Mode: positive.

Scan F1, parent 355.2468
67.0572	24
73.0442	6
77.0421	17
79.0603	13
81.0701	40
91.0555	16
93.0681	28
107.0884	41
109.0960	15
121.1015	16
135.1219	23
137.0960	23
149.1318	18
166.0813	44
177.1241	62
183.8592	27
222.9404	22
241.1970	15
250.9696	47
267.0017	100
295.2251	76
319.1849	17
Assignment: By mass alone: 121.1015 C9H13+, 91.0555 C7H7+, 81.0701 C6H9+. Commonly read as 91.0555 (benzyl or tropylium), though other structures fit. No confident formula. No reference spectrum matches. RT = 23.5 min

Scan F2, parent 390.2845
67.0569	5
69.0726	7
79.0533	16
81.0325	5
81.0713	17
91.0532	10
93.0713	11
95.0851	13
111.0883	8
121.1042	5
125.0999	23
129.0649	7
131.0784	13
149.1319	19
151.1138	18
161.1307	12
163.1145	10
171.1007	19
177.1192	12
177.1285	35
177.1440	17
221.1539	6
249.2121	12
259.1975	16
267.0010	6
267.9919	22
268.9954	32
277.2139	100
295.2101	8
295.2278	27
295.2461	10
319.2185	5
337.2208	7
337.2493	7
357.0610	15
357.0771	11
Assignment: Tentative composition C20H40NO6+. RT = 23.6 min

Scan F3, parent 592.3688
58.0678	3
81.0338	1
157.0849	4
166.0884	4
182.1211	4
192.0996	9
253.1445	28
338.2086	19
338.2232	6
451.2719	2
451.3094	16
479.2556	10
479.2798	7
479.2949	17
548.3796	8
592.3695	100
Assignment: Likely Roseotoxin B, C=CCC1OC(=O)CCN=C(O)C(C)N(C)C(=O)C(C(C)C)N(C)C(=O)C(C(C)CC)N=C(O)C2C(C)CCN2C1=O or a close isomer (C30H49N5O7, [M+H]+). Likely class: Peptidomimetics. A better scan would help confirm this. Confidence 0.74. RT = 23.6 min.
Assigned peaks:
  338.2086 C17H28N3O4+
  338.2232 C21H28N3O+
  451.2719 C25H39O7+
  479.2949 C29H39N2O4+
  548.3796 C29H50N5O5+ loss of CO2
  592.3695 C30H50N5O7+ precursor
Structure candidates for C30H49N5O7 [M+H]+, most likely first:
  Roseotoxin B, C=CCC1OC(=O)CCN=C(O)C(C)N(C)C(=O)C(C(C)C)N(C)C(=O)C(C(C)CC)N=C(O)C2C(C)CCN2C1=O (74%)
  something else (26%)

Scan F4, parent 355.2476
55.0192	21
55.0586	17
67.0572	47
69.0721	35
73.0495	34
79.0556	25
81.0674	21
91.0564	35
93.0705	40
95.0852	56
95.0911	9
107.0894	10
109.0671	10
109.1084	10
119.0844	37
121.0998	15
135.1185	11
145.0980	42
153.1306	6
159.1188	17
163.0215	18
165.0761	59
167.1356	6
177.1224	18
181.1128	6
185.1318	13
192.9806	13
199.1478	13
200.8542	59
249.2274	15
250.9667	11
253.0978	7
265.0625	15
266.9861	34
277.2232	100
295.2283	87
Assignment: Neutral losses: C2H4O2 to 295.2283. By mass alone: 95.0852 C7H11+, 93.0705 C7H9+. No confident formula. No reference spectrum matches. RT = 23.6 min

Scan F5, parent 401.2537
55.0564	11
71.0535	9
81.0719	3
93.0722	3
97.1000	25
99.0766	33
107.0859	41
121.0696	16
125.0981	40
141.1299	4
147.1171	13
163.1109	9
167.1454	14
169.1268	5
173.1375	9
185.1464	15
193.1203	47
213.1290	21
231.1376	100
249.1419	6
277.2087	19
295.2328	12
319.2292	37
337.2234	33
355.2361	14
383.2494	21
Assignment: By mass alone: 147.1171 C11H15+, 107.0859 C8H11+. No confident formula. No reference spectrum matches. RT = 23.7 min

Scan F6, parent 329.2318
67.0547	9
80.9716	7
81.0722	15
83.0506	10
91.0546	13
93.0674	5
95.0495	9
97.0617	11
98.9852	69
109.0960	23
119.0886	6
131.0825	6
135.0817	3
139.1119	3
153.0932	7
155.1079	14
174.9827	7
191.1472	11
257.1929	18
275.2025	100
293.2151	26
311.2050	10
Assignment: Ion formula C18H33O5+; adduct and structure open. RT = 23.8 min

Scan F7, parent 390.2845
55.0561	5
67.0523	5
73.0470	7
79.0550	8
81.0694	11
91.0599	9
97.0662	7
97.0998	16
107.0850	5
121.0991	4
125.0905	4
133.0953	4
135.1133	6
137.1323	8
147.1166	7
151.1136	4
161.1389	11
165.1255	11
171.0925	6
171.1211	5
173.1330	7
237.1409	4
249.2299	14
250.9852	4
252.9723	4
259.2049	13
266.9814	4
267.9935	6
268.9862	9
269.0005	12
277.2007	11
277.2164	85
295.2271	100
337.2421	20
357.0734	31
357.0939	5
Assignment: C20H40NO6+; most likely C20H36O6 as [M+NH4]+. No structure assigned. Confidence 0.75. RT = 23.8 min.
Assigned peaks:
  79.0550 C6H7+
  81.0694 C6H9+
  97.0662 C6H9O+
  107.0850 C8H11+
  137.1323 C10H17+
  147.1166 C11H15+
  173.1330 C13H17+
  259.2049 C18H27O+
  277.2007 C14H29O5+
  277.2164 C18H29O2+
  295.2271 C18H31O3+ loss of C2H9NO3

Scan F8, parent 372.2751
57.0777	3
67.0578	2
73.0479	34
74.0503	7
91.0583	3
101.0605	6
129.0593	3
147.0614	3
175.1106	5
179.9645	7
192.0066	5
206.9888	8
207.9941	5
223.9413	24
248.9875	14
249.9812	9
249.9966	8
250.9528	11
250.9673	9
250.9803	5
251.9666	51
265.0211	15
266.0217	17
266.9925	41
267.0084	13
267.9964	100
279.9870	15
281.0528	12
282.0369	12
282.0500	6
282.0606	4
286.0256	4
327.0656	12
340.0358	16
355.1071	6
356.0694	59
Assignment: Tentative composition C20H38NO5+. Another ion of the same compound would help confirm this. Some main peaks are unassigned, so the spectrum may be mixed. RT = 23.9 min

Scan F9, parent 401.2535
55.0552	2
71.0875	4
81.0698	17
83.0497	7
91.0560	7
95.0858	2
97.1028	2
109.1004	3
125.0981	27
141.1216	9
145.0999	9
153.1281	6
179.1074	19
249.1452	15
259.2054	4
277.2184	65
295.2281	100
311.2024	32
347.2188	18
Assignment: By mass alone: 81.0698 C6H9+. Candidate ion formulas, none certain: C22H33N4O3+, score 0.14. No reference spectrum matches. RT = 23.9 min

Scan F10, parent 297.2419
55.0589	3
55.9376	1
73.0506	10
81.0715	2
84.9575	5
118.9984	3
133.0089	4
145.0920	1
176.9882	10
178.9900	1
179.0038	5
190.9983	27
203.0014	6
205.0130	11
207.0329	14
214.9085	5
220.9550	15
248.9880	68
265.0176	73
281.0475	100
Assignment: Likely siloxane background ion. Confidence 0.95. RT = 23.9 min

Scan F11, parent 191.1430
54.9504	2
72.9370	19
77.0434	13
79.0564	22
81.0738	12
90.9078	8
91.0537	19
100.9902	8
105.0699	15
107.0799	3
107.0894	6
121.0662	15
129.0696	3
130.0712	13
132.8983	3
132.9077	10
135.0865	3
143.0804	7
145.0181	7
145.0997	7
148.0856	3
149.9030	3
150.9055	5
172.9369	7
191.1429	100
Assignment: Tentative composition C13H19O+. A better scan would help confirm this. RT = 24.1 min

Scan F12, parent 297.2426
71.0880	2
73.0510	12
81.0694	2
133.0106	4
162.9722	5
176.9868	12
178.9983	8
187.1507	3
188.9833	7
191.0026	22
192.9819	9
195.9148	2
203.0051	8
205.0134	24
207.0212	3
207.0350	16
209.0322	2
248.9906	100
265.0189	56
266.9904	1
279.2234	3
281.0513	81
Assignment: Likely siloxane background ion. Confidence 0.95. RT = 24.2 min

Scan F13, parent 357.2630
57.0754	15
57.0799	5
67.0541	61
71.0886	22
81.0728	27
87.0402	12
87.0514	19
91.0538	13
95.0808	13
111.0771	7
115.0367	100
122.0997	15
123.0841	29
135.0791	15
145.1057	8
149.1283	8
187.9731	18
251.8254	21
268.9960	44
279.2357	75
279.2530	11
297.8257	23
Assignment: Tentative composition C20H37O5+. A better scan would help confirm this. Some main peaks are unassigned, so the spectrum may be mixed. RT = 24.2 min

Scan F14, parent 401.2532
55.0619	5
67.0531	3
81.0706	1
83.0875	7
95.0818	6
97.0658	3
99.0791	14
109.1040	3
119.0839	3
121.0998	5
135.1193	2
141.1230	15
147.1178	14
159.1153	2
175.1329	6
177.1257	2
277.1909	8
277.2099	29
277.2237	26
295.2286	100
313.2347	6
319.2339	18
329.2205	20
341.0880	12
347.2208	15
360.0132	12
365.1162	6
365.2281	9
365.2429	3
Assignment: Tentative composition C21H37O7+. RT = 24.2 min

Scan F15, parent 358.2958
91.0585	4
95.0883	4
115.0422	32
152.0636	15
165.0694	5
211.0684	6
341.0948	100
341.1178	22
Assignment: Tentative composition C20H40NO4+. Another ion of the same compound would help confirm this. Some main peaks are unassigned, so the spectrum may be mixed. RT = 24.2 min

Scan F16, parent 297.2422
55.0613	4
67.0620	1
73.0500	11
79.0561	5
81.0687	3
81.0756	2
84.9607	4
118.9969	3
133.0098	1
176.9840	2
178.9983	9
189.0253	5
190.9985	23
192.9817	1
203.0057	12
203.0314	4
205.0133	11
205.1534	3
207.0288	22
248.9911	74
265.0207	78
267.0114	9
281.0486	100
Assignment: Likely siloxane background ion. Confidence 0.95. RT = 24.3 min

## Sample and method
Source given for the study: vinegar
MS platform: Agilent 5977B,  TripleTOF5600
Material: commercial vinegar
Study: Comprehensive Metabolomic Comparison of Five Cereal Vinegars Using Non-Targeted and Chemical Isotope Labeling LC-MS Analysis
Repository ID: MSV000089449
